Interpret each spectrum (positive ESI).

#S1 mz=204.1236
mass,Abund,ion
84.960,265,
113.964,88,
121.966,50,
128.951,202,
142.950,50,
146.961,119,
149.024,53,
149.961,49,
158.954,65,
161.096,44,
162.974,99,
163.940,43,
168.102,1000,C9H14NO2+ (loss of 2 H2O)
169.106,124,
180.984,175,
186.113,288,C9H16NO3+ (loss of H2O)
190.998,74,
204.123,342,precursor
Annotation?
Ion formula C9H18NO4+; adduct and structure open. This scan alone may not settle the call. Confidence 0.90. RT = 0.3 min.
Ranked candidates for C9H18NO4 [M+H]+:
- Acetylcarnitine, CC(=O)OC(CC(=O)O)C[N+](C)(C)C, p=0.30
- not listed, p=0.70

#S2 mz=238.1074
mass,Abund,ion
55.935,19,
84.960,14,
89.060,32,C4H9O2+
105.033,18,C7H5O+
134.904,21,
152.107,26,C9H14NO+ (loss of C3H2O3)
163.076,28,C10H11O2+ (loss of C2H5NO2)
164.107,25,C10H14NO+ (loss of C2H2O3)
166.086,38,C9H12NO2+ (loss of C3H4O2)
176.107,32,C11H14NO+ (loss of CH2O3)
183.912,17,
192.102,42,C11H14NO2+ (loss of CH2O2)
194.118,26,C11H16NO2+ (loss of CO2)
213.923,62,
214.913,22,
220.097,298,C12H14NO3+ (loss of H2O)
221.100,38,
238.108,1000,precursor
Identity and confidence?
Likely formula C12H15NO4 ([M+H]+, ion C12H16NO4+). Confidence 0.72. RT = 0.4 min

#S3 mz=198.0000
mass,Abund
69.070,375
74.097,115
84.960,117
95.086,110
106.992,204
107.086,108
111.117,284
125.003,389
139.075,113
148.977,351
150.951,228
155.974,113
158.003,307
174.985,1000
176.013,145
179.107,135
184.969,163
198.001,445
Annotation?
Formula: undetermined. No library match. RT = 0.3 min

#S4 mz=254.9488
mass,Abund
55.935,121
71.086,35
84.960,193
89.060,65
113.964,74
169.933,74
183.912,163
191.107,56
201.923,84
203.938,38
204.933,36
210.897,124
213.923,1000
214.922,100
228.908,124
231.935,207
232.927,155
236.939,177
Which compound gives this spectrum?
Likely inorganic or metal-containing ion. Confidence 0.80. RT = 0.3 min

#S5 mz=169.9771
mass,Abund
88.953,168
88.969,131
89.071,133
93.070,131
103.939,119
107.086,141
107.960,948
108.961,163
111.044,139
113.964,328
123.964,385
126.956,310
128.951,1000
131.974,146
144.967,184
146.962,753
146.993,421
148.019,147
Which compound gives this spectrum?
Likely metal adduct ion. Confidence 0.53. RT = 0.3 min

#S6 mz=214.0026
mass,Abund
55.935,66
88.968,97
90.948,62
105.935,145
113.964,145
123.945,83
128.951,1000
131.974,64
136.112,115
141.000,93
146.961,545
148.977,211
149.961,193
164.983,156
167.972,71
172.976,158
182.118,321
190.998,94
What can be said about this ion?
Likely inorganic or metal-containing ion. Confidence 0.80. RT = 0.3 min

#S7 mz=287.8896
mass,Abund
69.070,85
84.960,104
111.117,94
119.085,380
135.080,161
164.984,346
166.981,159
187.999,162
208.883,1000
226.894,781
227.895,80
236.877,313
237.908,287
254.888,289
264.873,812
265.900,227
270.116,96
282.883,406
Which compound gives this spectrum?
Likely inorganic or metal-containing ion. Confidence 0.80. RT = 0.3 min

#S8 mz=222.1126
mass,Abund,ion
58.066,102,C3H8N+
91.054,52,C7H7+
119.049,136,C8H7O+
119.085,51,C9H11+
133.101,55,C10H13+ (loss of C2H3NO3)
139.039,61,C7H7O3+ (loss of C5H9N)
149.023,266,C8H5O3+ (loss of C4H11N)
161.096,49,C11H13O+ (loss of CH3NO2)
163.039,87,C9H7O3+ (loss of C3H9N)
163.075,59,C10H11O2+ (loss of C2H5NO)
177.055,87,C10H9O3+ (loss of C2H7N)
177.091,77,C11H13O2+ (loss of CH3NO)
178.123,148,C11H16NO+ (loss of CO2)
192.964,50,
198.018,309,
200.016,251,
205.122,54,
222.113,1000,precursor
Annotation?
Likely formula C12H15NO3 ([M+H]+, ion C12H16NO3+). Confidence 0.72. RT = 0.4 min.
Ranked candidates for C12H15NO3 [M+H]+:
- Metaxalone, Cc1cc(C)cc(OCC2CN=C(O)O2)c1, p=0.14
- not listed, p=0.86

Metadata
MS platform: Q Exactive
Preparation in this study: Fecal pellets (50 mg) extracted with 50% MeOH, bead homogenized, lyophilized, resuspended in 50% MeOH; Vanquish UHPLC Kinetex C18, Q Exactive, positive mode, MS/MS.
Run type: standard
Material: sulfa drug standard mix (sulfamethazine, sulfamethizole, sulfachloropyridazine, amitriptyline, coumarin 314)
Study: ONR RatStudy
Tags: Sleep Deprivation
MassIVE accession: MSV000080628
